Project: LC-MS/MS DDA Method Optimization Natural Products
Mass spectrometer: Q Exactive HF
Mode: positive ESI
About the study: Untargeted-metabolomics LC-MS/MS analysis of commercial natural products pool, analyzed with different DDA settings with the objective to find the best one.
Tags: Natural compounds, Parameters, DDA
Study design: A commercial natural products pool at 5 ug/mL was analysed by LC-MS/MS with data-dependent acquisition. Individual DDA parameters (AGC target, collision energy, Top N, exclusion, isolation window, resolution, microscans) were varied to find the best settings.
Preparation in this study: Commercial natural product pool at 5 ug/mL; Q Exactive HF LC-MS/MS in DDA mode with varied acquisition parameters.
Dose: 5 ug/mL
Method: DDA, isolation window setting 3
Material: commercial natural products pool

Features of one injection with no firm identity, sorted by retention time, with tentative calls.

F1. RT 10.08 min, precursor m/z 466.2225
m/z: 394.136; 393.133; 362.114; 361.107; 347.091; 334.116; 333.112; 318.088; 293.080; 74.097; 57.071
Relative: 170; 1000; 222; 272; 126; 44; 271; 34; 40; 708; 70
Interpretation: Ion C27H32NO6+, likely [M+H]+ of C27H31NO6; structure open.
Fragment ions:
  393.133 C23H21O6+ (C4H11N lost)
  333.112 C21H17O4+
  74.097 C4H12N+
  57.071 C4H9+

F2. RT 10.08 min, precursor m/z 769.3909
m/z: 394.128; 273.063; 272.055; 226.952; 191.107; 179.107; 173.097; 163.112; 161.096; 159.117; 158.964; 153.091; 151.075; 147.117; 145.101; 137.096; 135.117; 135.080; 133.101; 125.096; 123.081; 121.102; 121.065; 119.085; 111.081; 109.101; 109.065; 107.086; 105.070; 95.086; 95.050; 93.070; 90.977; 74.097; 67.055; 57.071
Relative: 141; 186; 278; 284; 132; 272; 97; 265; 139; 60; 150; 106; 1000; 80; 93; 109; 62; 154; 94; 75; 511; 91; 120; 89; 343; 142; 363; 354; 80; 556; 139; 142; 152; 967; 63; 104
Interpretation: [M+H]+ of C41H56N2O12; a weak lead is CCCNCc1c2c(O)c3c(O)c(C)c4c(c3c1O)C(=O)C(C)(OC=CC(OC)C(C)C(OC(C)=O)C(C)C(O)C(C)C(O)C(C)C=CC=C(C)C(=O)N2)O4 or something close to it.
Fragment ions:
  394.128 C19H22O9+•
  273.063 C14H11NO5+•
  272.055 C14H10NO5+
  191.107 C12H15O2+
  179.107 C11H15O2+
  173.097 C12H13O+
  163.112 C11H15O+
  161.096 C11H13O+
  159.117 C12H15+
  153.091 C9H13O2+
  151.075 C9H11O2+
  147.117 C11H15+
  145.101 C11H13+
  137.096 C9H13O+
  135.117 C10H15+
  135.080 C9H11O+
  133.101 C10H13+
  125.096 C8H13O+
  123.081 C8H11O+
  121.102 C9H13+
  121.065 C8H9O+
  119.085 C9H11+
  111.081 C7H11O+
  109.101 C8H13+
  109.065 C7H9O+
  107.086 C8H11+
  105.070 C8H9+
  95.086 C7H11+
  95.050 C6H7O+
  93.070 C7H9+
  74.097 C4H12N+
  67.055 C5H7+
  57.071 C4H9+
Ranked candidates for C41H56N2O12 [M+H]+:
  CCN(CC)C(=O)COc1cc2c(O)c3c(O)c(C)c4c(c13)C(=O)C(C)(OC=CC(OC)C(C)C(O)C(C)C(O)C(C)C(O)C(C)C=CC=C(C)C(=O)N2)O4 (0.29)
  CCCNCc1c2c(O)c3c(O)c(C)c4c(c3c1O)C(=O)C(C)(OC=CC(OC)C(C)C(OC(C)=O)C(C)C(O)C(C)C(O)C(C)C=CC=C(C)C(=O)N2)O4 (0.07)
  other (0.64)

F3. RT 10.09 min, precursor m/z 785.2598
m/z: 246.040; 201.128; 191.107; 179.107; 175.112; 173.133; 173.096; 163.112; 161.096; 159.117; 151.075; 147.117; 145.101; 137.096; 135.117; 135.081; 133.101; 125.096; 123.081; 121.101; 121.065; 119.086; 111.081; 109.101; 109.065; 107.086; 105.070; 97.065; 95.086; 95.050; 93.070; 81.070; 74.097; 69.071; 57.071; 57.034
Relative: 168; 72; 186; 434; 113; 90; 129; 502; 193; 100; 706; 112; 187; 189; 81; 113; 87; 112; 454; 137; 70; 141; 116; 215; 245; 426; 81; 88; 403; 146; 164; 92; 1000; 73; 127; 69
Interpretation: Ion formula probably C46H41O12+. This ion alone may not settle the call.
Fragment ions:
  201.128 C14H17O+
  191.107 C12H15O2+
  179.107 C11H15O2+
  175.112 C12H15O+
  173.133 C13H17+
  173.096 C12H13O+
  163.112 C11H15O+
  161.096 C11H13O+
  159.117 C12H15+
  151.075 C9H11O2+
  147.117 C11H15+
  145.101 C11H13+
  137.096 C9H13O+
  135.117 C10H15+
  135.081 C9H11O+
  133.101 C10H13+
  125.096 C8H13O+
  123.081 C8H11O+
  121.101 C9H13+
  121.065 C8H9O+
  119.086 C9H11+
  111.081 C7H11O+
  109.101 C8H13+
  109.065 C7H9O+
  107.086 C8H11+
  105.070 C8H9+
  97.065 C6H9O+
  95.086 C7H11+
  95.050 C6H7O+
  93.070 C7H9+
  81.070 C6H9+
  69.071 C5H9+
  57.071 C4H9+
  57.034 C3H5O+

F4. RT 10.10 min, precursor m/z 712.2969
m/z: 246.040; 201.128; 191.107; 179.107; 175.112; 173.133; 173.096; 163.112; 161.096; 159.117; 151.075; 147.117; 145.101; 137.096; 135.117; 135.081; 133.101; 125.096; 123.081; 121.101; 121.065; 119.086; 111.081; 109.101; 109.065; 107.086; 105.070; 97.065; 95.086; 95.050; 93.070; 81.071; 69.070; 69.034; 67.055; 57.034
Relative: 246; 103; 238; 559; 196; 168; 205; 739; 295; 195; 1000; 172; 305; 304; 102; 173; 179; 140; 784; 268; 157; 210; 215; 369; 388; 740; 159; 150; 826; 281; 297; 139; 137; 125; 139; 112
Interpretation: Ion formula probably C37H46NO13+.
Fragment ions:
  246.040 C12H8NO5+
  201.128 C14H17O+
  191.107 C12H15O2+
  179.107 C11H15O2+
  175.112 C12H15O+
  173.133 C13H17+
  173.096 C12H13O+
  163.112 C11H15O+
  161.096 C11H13O+
  159.117 C12H15+
  151.075 C9H11O2+
  147.117 C11H15+
  145.101 C11H13+
  137.096 C9H13O+
  135.117 C10H15+
  135.081 C9H11O+
  133.101 C10H13+
  125.096 C8H13O+
  123.081 C8H11O+
  121.101 C9H13+
  121.065 C8H9O+
  119.086 C9H11+
  111.081 C7H11O+
  109.101 C8H13+
  109.065 C7H9O+
  107.086 C8H11+
  105.070 C8H9+
  97.065 C6H9O+
  95.086 C7H11+
  95.050 C6H7O+
  93.070 C7H9+
  81.071 C6H9+
  69.070 C5H9+
  69.034 C4H5O+
  67.055 C5H7+
  57.034 C3H5O+
Ranked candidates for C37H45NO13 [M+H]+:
  3-hydroxyrifamycin S, COC1C=COC2(C)Oc3c(C)c(O)c4c(c3C2=O)C(=O)C(=O)C(=C4O)NC(=O)C(C)=CC=CC(C)C(O)C(C)C(O)C(C)C(OC(C)=O)C1C (0.10)
  other (0.90)

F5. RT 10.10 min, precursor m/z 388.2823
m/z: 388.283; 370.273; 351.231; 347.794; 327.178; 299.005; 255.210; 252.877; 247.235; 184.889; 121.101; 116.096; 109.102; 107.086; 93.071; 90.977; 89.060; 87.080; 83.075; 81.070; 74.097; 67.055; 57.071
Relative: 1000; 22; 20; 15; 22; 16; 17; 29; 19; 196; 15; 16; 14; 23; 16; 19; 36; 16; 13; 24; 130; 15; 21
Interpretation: Precursor loses H2O to 370.273. Small ions: 121.101 C9H13+, 109.102 C8H13+, 107.086 C8H11+, 89.060 C4H9O2+, 87.080 C5H11O+, 81.070 C6H9+. Commonly read as 89.060 (polyethylene glycol unit), though other structures fit.

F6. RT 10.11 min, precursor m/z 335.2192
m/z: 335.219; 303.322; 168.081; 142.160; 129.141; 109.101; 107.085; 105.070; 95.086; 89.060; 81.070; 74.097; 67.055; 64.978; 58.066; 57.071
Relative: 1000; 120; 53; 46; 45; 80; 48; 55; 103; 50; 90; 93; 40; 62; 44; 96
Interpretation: Ion formula probably C18H32NaO4+. The call may need more than this one scan.
Fragment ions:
  335.219 C18H32NaO4+ precursor
  109.101 C8H13+
  107.085 C8H11+
  105.070 C8H9+
  95.086 C7H11+
  81.070 C6H9+
  67.055 C5H7+
  57.071 C4H9+

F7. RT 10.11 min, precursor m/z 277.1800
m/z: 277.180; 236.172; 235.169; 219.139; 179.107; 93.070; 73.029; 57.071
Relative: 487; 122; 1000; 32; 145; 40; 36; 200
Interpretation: Ion C17H25O3+, likely [M+H]+ of C17H24O3; structure open.
Fragment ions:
  277.180 C17H25O3+ precursor
  235.169 C15H23O2+ (C2H2O lost)
  179.107 C11H15O2+ (C6H10O lost)
  93.070 C7H9+
  57.071 C4H9+
Ranked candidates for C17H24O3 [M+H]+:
  (2,6-ditert-butyl-4-formylphenyl) acetate, CC(=O)Oc1c(C(C)(C)C)cc(C=O)cc1C(C)(C)C (0.34)
  (2,4-ditert-butyl-6-formylphenyl) acetate, CC(=O)Oc1c(C=O)cc(C(C)(C)C)cc1C(C)(C)C (0.05)
  (3,6-ditert-butyl-2-formylphenyl) acetate, CC(=O)Oc1c(C(C)(C)C)ccc(C(C)(C)C)c1C=O (0.03)
  CC(=O)OC=C1C=C(C(C)(C)C)C(=O)C(C(C)(C)C)=C1 (0.03)
  other (0.55)

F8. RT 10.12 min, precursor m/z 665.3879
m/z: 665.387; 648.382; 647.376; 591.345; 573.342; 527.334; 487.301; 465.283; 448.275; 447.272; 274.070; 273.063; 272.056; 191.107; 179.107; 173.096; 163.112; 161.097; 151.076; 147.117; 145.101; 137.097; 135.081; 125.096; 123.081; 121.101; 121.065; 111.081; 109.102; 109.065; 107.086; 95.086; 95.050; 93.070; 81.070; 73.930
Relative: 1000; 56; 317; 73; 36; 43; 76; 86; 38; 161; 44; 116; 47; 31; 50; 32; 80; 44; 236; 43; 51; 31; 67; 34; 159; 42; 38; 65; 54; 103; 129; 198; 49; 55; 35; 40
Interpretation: Ion C34H58NaO11+, likely [M+Na]+ of C34H58O11; structure open.
Fragment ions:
  665.387 C34H58NaO11+ precursor
  527.334 C30H48NaO6+
  465.283 C24H42NaO7+
  447.272 C24H40NaO6+
  191.107 C12H15O2+
  179.107 C11H15O2+
  173.096 C12H13O+
  163.112 C11H15O+
  161.097 C11H13O+
  151.076 C9H11O2+
  147.117 C11H15+
  145.101 C11H13+
  137.097 C9H13O+
  135.081 C9H11O+
  125.096 C8H13O+
  123.081 C8H11O+
  121.101 C9H13+
  121.065 C8H9O+
  111.081 C7H11O+
  109.102 C8H13+
  109.065 C7H9O+
  107.086 C8H11+
  95.086 C7H11+
  95.050 C6H7O+
  93.070 C7H9+
  81.070 C6H9+
Ranked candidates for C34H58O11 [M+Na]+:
  3-O-Demethylmonensin B, CC1CC(C)C(O)(CO)OC1C1CC(C)C(C2(C)CCC(C3(C)CCC4(CC(O)C(C)C(C(C)C(O)C(C)C(=O)O)O4)O3)O2)O1 (0.07)
  2-Demethylmonensin B, COC(CC(=O)O)C(C)C1OC2(CCC(C)(C3CCC(C)(C4OC(C5OC(O)(CO)C(C)CC5C)CC4C)O3)O2)CC(O)C1C (0.03)
  other (0.90)

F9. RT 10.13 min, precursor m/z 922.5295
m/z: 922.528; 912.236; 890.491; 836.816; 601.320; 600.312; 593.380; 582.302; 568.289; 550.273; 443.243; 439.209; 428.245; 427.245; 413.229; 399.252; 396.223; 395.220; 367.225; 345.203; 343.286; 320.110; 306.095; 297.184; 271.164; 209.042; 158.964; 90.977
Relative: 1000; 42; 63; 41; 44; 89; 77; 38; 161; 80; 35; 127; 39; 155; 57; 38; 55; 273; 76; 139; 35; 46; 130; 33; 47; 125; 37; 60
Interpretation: [M+Na]+ of C50H77NO13; a weak lead is COC1CC2CCC(C)C(O)(O2)C(=O)C(=O)N2CCCC2C(=O)OC(C(C)CC2CCC(O)C(OC)C2)CC(=O)C(C)C=C(C)C(O)C(OC)C(=O)C(C)CC(C)C=CC=CC=C1C or something close to it.
Fragment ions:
  922.528 C50H77NNaO13+ precursor
  601.320 C28H50NaO12+
  600.312 C28H49NaO12+•
  582.302 C28H47NaO11+•
  568.289 C30H43NNaO8+
  443.243 C26H35O6+
  439.209 C24H32NaO6+
  428.245 C25H34NO5+
  427.245 C24H36NaO5+
  399.252 C23H36NaO4+
  395.220 C23H32NaO4+
  367.225 C22H32NaO3+
  320.110 C14H19NNaO6+
  306.095 C13H17NNaO6+
  209.042 C8H10NaO5+
Ranked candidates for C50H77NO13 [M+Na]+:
  COC1CC(CC(C)C2CC(=O)C(C)C=C(C)C(O)C(OC)C(=O)C(C)CC(C)C=CC=CC=C(C)C(O)CC3CCC(C)C(O)(O3)C(=O)C(=O)N3CCCCC3C(=O)O2)CCC1O (0.28)
  COC1CC2CCC(C)C(O)(O2)C(=O)C(=O)N2CCCCC2C(=O)OC(C(C)CC2CCC(O)C(OC)C2)CC(=O)C(C)C=C(C)C(O)C(O)C(=O)C(C)CC(C)C=CC=CC=C1C (0.11)
  COC1CC2CCC(C)C(O)(O2)C(=O)C(=O)N2CCCCC2C(=O)OC(C(C)CC2CCC(O)C(O)C2)CC(=O)C(C)=CC(C)C(O)C(OC)C(=O)C(C)CC(C)C=CC=CC=C1C (0.04)
  COC1C=CC=CC=CC(C)CC(C)C(=O)C(OC)C(O)C(C)=CC(C)C(=O)CC(C(C)CC2CCC(O)C(OC)C2)OC(=O)C2CCCCN2C(=O)C(=O)C2(O)OC(CCC2C)C1 (0.04)
  COC1CC2CCC(C)C(O)(O2)C(=O)C(=O)N2CCCC2C(=O)OC(C(C)CC2CCC(O)C(OC)C2)CC(=O)C(C)C=C(C)C(O)C(OC)C(=O)C(C)CC(C)C=CC=CC=C1C (0.03)
  other (0.50)

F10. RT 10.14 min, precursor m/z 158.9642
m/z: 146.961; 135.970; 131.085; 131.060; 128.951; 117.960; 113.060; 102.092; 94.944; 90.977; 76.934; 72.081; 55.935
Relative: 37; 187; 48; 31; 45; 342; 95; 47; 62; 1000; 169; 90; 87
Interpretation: Reads as inorganic or metal-containing ion.

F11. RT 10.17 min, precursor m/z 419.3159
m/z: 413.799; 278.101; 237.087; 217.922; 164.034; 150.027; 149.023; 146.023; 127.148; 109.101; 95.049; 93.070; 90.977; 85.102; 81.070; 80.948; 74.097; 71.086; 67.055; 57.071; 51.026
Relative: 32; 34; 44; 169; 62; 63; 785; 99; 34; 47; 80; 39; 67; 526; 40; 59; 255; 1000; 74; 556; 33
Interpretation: Ion C26H43O4+, likely [M+H]+ of C26H42O4; structure open. Likely class: Benzene and substituted derivatives.
Fragment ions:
  149.023 C8H5O3+
  109.101 C8H13+
  95.049 C6H7O+
  85.102 C6H13+
  81.070 C6H9+
  71.086 C5H11+
  67.055 C5H7+
  57.071 C4H9+
Ranked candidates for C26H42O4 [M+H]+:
  Diisononyl phthalate, CC(C)CCCCCCOC(=O)c1ccccc1C(=O)OCCCCCCC(C)C (0.30)
  Bis(3,5,5-trimethylhexyl) phthalate, CC(CCOC(=O)c1ccccc1C(=O)OCCC(C)CC(C)(C)C)CC(C)(C)C (0.05)
  bis(2,4-dimethylheptyl) benzene-1,2-dicarboxylate, CCCC(C)CC(C)COC(=O)c1ccccc1C(=O)OCC(C)CC(C)CCC (0.03)
  other (0.62)

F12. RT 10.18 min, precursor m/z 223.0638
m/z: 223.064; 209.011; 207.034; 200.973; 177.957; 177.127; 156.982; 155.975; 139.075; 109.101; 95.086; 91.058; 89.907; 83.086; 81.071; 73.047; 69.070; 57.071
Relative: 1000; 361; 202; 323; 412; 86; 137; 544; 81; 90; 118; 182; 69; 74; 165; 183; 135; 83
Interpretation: Small ions: 95.086 C7H11+, 83.086 C6H11+, 69.070 C5H9+.

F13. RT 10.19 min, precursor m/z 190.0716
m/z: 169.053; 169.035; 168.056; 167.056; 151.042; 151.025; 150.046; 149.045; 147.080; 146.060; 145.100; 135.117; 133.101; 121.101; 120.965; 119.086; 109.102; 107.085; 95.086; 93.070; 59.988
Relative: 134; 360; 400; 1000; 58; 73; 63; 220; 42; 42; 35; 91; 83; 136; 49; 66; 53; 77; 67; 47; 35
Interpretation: Reads as siloxane background ion.

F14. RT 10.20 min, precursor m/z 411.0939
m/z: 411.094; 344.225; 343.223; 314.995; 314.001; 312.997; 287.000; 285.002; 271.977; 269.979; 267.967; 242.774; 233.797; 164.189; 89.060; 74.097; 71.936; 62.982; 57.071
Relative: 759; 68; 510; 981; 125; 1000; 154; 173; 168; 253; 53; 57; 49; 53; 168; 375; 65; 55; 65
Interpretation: Small ions: 89.060 C4H9O2+, 74.097 C4H12N+. Commonly read as 89.060 (polyethylene glycol unit), though other structures fit.

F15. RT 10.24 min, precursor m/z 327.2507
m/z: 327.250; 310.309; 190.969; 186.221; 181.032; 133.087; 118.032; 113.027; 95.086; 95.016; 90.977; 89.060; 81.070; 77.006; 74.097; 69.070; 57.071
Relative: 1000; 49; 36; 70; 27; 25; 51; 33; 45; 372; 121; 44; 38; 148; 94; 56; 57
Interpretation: Small ions: 95.086 C7H11+, 89.060 C4H9O2+, 81.070 C6H9+, 74.097 C4H12N+, 69.070 C5H9+.

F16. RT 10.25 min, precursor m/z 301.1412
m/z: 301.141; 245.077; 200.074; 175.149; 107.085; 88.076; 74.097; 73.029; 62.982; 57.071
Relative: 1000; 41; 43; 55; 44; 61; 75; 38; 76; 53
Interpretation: Ion formula probably C16H22NaO4+.
